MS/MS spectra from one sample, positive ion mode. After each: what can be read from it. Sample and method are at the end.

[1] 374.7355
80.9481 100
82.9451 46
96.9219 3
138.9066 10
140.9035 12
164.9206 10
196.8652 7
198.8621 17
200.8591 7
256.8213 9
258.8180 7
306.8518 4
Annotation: Likely inorganic or metal-containing ion. (p = 0.80). Observed at 48 s.

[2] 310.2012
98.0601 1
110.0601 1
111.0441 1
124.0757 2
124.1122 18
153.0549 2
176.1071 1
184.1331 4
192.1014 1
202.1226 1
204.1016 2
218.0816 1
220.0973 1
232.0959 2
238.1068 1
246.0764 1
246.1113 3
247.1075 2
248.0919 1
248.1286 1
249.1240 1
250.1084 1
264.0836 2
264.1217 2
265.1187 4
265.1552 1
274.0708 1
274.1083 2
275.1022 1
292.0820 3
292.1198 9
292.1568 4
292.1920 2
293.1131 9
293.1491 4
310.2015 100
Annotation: Tentative composition C17H28NO4+. Observed at 132 s.

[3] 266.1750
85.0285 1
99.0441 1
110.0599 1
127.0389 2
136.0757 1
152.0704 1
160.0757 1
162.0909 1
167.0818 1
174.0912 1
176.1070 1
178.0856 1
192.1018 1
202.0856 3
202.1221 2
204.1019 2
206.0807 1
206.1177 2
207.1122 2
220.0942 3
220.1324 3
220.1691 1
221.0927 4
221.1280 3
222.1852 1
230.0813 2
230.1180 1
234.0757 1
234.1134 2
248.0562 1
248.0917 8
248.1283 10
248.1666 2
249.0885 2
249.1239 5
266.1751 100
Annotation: Composition C15H24NO3+; not identified further. Observed at 138 s.

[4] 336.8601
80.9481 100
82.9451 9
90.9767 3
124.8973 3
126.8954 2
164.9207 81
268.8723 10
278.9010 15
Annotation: Likely inorganic or metal-containing ion. (p = 0.80). Observed at 45 s.

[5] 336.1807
83.0493 1 C5H7O+
99.0444 1 C5H7O2+
110.0599 1 C6H8NO+
111.0442 1 C6H7O2+
113.0598 1 C6H9O2+
122.0705 1
124.0758 1 C7H10NO+
125.0598 1 C7H9O2+
126.0549 1 C6H8NO2+
135.0808 1 C9H11O+
136.0759 1 C8H10NO+
138.0553 1 C7H8NO2+ (loss of C11H18O3)
141.0548 1 C7H9O3+ (loss of C11H17NO2)
152.0702 1 C8H10NO2+ (loss of C10H16O3)
153.0550 1 C8H9O3+ (loss of C10H17NO2)
163.0754 1 C10H11O2+ (loss of C8H15NO3)
167.0711 1 C9H11O3+ (loss of C9H15NO2)
176.0918 2 C7H14NO4+ (loss of C11H12O)
180.1021 3 C10H14NO2+ (loss of C8H12O3)
209.0810 1 C11H13O4+ (loss of C7H13NO)
237.0766 1 C12H13O5+ (loss of C6H13N)
247.1088 1
255.0859 1
273.1477 1
283.0803 2
290.1102 1
290.1472 1
291.1345 2
292.1634 1
300.0919 1
301.0917 1
318.0962 3
318.1422 3
318.1721 3
319.1280 2
336.1811 100 C18H26NO5+ (precursor)
Annotation: Ion C18H26NO5+, likely [M+H]+ of C18H25NO5; structure open. (p = 0.80). Observed at 85 s.

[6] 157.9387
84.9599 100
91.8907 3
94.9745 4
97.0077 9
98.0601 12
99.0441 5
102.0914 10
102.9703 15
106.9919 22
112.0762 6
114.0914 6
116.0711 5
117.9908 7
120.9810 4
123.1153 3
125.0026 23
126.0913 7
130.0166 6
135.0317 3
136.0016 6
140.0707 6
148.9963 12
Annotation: No formula scored well. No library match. Observed at 45 s.

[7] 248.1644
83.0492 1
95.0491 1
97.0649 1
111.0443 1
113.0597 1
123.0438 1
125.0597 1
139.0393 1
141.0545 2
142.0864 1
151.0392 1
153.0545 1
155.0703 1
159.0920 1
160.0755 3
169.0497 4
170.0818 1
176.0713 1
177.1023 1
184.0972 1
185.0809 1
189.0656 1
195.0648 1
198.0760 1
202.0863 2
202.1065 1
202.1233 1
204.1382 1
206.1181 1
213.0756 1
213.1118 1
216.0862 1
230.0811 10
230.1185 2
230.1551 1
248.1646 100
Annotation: Tentative composition C15H22NO2+. Observed at 138 s.

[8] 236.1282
85.0287 1 C4H5O2+ (loss of C9H13NO)
97.0282 1 C5H5O2+ (loss of C8H13NO)
98.0602 1 C5H8NO+ (loss of C8H10O2)
111.0442 2 C6H7O2+ (loss of C7H11NO)
113.0598 1 C6H9O2+ (loss of C7H9NO)
120.0802 1 C8H10N+ (loss of C5H8O3)
121.0761 7
126.0551 1 C6H8NO2+ (loss of C7H10O)
127.0754 1 C7H11O2+ (loss of C6H7NO)
136.0757 1 C8H10NO+ (loss of C5H8O2)
141.0547 1 C7H9O3+ (loss of C6H9N)
148.0759 1 C9H10NO+ (loss of C4H8O2)
148.1127 1 C10H14N+ (loss of C3H4O3)
162.0918 1 C10H12NO+ (loss of C3H6O2)
164.0826 1 C10H12O2+•
165.0660 2
168.0661 1 C8H10NO3+ (loss of C5H8)
172.1122 2 C12H14N+ (loss of CH2O2 + H2O)
174.1280 1 C12H16N+ (loss of CH2O3)
176.0713 1 C10H10NO2+ (loss of C3H8O)
176.1067 3 C11H14NO+ (loss of C2H4O2)
190.0867 3 C11H12NO2+ (loss of C2H6O)
190.1069 1
190.1220 3 C12H16NO+ (loss of CH2O2)
191.0814 1
192.1018 2 C11H14NO2+ (loss of C2H4O)
194.0811 1 C10H12NO3+ (loss of C3H6)
194.1176 1 C11H16NO2+ (loss of C2H2O)
200.1068 2 C13H14NO+ (loss of 2 H2O)
204.0652 1
208.0971 1 C11H14NO3+ (loss of C2H4)
218.0808 5
218.1178 11 C13H16NO2+ (loss of H2O)
218.1547 1
219.1139 1
236.1289 100 C13H18NO3+ (precursor)
Annotation: Ion C13H18NO3+, likely [M+H]+ of C13H17NO3; structure open. (p = 0.83). Observed at 94 s.

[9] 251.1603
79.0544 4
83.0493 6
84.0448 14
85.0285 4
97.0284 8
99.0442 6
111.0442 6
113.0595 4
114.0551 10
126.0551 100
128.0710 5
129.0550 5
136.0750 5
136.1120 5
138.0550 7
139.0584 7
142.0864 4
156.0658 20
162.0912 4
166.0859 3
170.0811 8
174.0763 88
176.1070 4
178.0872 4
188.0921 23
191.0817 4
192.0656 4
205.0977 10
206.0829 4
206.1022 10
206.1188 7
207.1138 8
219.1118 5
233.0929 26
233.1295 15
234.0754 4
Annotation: Mass differences fit C2H7N to 206.1022. By mass alone: 129.0550 C6H9O3+, 99.0442 C5H7O2+, 83.0493 C5H7O+. Formula candidates: C10H23N2O5+ 0.36. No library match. Observed at 57 s.

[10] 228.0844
82.0653 2 C5H8N+ (loss of C3H7NaO5)
83.0492 2 C5H7O+ (loss of C3H8NNaO4)
85.0286 2 C4H5O2+ (loss of C4H10NNaO3)
96.0805 2 C6H10N+ (loss of C2H5NaO5)
98.0599 2 C5H8NO+ (loss of C3H7NaO4)
110.0600 2 C6H8NO+ (loss of C2H7NaO4)
122.0960 2
124.0755 6 C7H10NO+ (loss of CH5NaO4)
125.0599 2 C7H9O2+ (loss of CH6NNaO3)
125.0711 3
139.0756 3 C8H11O2+ (loss of H4NNaO3)
140.0701 2 C7H10NO2+ (loss of CH5NaO3)
142.0860 3 C7H12NO2+ (loss of CH3NaO3)
150.0911 3
151.0752 2
152.0704 2 C8H10NO2+ (loss of H5NaO3)
154.0858 2 C8H12NO2+ (loss of H3NaO3)
156.1021 8
165.0914 2
166.0856 2
168.0649 4 C8H10NO3+ (loss of H5NaO2)
168.1021 5
168.1380 2
169.0853 2
178.0853 2
182.0797 2 C7H13NNaO3+ (loss of CH2O2)
182.1169 3
183.0771 3
183.1129 3
192.1017 2
196.0585 9 C7H11NNaO4+ (loss of CH4O)
210.0745 5 C8H13NNaO4+ (loss of H2O)
210.1108 7
210.1482 6
211.1083 2
228.0843 100 C8H15NNaO5+ (precursor)
Annotation: Tentative composition C8H15NNaO5+. (p = 0.66). Observed at 56 s.
Candidates for C8H15NO5 [M+Na]+, with the chance of each: 2-(Acetylamino)-2,6-Dideoxy-Alpha-Galactopyranose, CC(=O)NC1C(O)OC(C)C(O)C1O (0.09) | 1-Deoxy-N-acetylglucosamine, CC(=O)NC1COC(CO)C(O)C1O (0.05) | something else (0.86)

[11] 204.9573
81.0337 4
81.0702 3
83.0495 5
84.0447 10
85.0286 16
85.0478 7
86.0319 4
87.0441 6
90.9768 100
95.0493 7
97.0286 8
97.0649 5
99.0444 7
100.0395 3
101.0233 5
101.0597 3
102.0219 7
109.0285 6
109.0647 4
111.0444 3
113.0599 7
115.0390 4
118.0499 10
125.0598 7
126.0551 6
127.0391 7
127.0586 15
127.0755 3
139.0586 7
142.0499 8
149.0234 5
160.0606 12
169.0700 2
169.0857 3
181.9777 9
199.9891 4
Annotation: No formula scored well. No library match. Observed at 53 s.

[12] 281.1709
84.0446 20 C4H6NO+ (loss of C7H19NO5)
126.0551 94 C6H8NO2+ (loss of C5H17NO4)
138.0551 7 C7H8NO2+ (loss of C4H17NO4)
144.0656 2
168.0657 6 C8H10NO3+ (loss of C3H15NO3)
186.0763 6 C8H12NO4+ (loss of C3H13NO2)
204.0869 100 C8H14NO5+ (loss of C3H11NO)
218.1017 3
236.1122 3
245.1297 3
263.1031 3
263.1391 4
Annotation: Ion C11H25N2O6+, likely [M+NH4]+ of C11H21NO6; structure open. Class: Organooxygen compounds. (p = 0.90). Observed at 57 s.
Candidates for C11H21NO6 [M+NH4]+, with the chance of each: CC(=O)NC1C(OC(C)C)OC(CO)C(O)C1O (0.41) | CCCOC1OC(CO)C(O)C(O)C1NC(C)=O (0.26) | something else (0.33)

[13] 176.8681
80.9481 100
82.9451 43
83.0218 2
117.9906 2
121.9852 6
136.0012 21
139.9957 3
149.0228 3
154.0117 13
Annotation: Likely inorganic or metal-containing ion. A better scan would help confirm this. (p = 0.78). Observed at 44 s.

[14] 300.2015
87.0441 6 C4H7O2+
89.0598 100 C4H9O2+
124.0765 2
133.0860 61 C6H13O3+ (loss of C6H17NO4)
175.0778 2
177.1124 17
192.1053 2
194.0845 2
195.1234 4 C8H19O5+ (loss of C4H11NO2)
208.1012 2
219.1059 2
222.0807 2
226.1487 2
236.0972 3
239.1545 4
240.1237 3
240.1649 9
247.1030 3
254.1083 3
255.1404 3
264.0941 3
265.0778 3
265.1161 4
282.1053 8
282.1424 4
282.1797 2
283.0901 3
283.1298 8
283.1473 8
283.1830 50
Annotation: Tentatively Hexaethylene glycol, OCCOCCOCCOCCOCCOCCO (C12H26O7, [M+NH4]+). (p = 0.62). Observed at 139 s.
Candidates for C12H26O7 [M+NH4]+, with the chance of each: Hexaethylene glycol, OCCOCCOCCOCCOCCOCCO (0.62) | something else (0.38)

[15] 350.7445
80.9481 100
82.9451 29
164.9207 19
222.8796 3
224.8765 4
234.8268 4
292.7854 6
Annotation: Likely inorganic or metal-containing ion. (p = 0.80). Observed at 43 s.

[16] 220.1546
82.0654 6 C5H8N+ (loss of C5H14O4)
83.0494 24 C5H7O+ (loss of C5H15NO3)
84.0446 18 C4H6NO+ (loss of C6H16O3)
85.0286 29 C4H5O2+ (loss of C6H17NO2)
85.0650 9 C5H9O+ (loss of C5H13NO3)
86.0602 7 C4H8NO+ (loss of C6H14O3)
97.0649 5 C6H9O+ (loss of C4H13NO3)
98.0602 10 C5H8NO+ (loss of C5H14O3)
99.0442 14 C5H7O2+ (loss of C5H15NO2)
100.0758 8 C5H10NO+ (loss of C5H12O3)
102.0915 4 C5H12NO+ (loss of C5H10O3)
110.0601 25 C6H8NO+ (loss of C4H14O3)
111.0442 42 C6H7O2+ (loss of C4H15NO2)
112.0758 6 C6H10NO+ (loss of C4H12O3)
113.0598 23 C6H9O2+ (loss of C4H13NO2)
114.0551 5 C5H8NO2+ (loss of C5H14O2)
114.0914 5 C6H12NO+ (loss of C4H10O3)
124.0758 5 C7H10NO+ (loss of C3H12O3)
125.0598 11 C7H9O2+ (loss of C3H13NO2)
126.0551 29
126.0914 10 C7H12NO+ (loss of C3H10O3)
128.0707 52
129.0547 7
140.0708 7 C7H10NO2+ (loss of C3H12O2)
142.0864 21 C7H12NO2+ (loss of C3H10O2)
146.0816 6 C6H12NO3+ (loss of C4H10O)
152.0709 22
156.1017 4 C8H14NO2+ (loss of C2H8O2)
160.0965 7 C7H14NO3+ (loss of C3H8O)
170.0814 46
184.0968 5
188.0918 23
188.1279 7 C9H18NO3+ (loss of CH4O)
202.1067 18
205.1590 17
220.1537 100 C10H22NO4+ (precursor)
Annotation: Ion C10H22NO4+, likely [M+H]+ of C10H21NO4; structure open. (p = 0.78). Observed at 58 s.

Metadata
Source given for the study: Ocean Environmental Samples
Acquired on: Q Exactive
Sample metadata: method: Q Exactive
Project: 220420 EcoHABMBARI0421 EnvMetabOrbi
